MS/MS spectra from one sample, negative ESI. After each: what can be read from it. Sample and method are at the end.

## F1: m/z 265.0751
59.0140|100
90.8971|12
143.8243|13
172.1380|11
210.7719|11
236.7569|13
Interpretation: Composition C10H17O6S-; not identified further. This scan alone may not settle the call. Elutes at 9.1 min. Collision energy 77.
Peaks: m/z 59.0140 C2H3O2-

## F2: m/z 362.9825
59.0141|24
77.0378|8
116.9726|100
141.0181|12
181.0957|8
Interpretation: Likely salt cluster ion: C8H12O8ClNa4-. Elutes at 9.1 min. Collision energy 77.

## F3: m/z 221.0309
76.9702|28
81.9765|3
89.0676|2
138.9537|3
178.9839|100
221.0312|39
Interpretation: Reads as inorganic or metal-containing ion. This scan alone may not settle the call. Elutes at 9.1 min. Collision energy 77.

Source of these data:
Species: Escherichia coli
Acquired on: Thermo Orbitrap Exploris 240
Strain: clinical isolate
Treatment: untreated growth control
Material: bacterial cell pellet
Time: 4 h
Title: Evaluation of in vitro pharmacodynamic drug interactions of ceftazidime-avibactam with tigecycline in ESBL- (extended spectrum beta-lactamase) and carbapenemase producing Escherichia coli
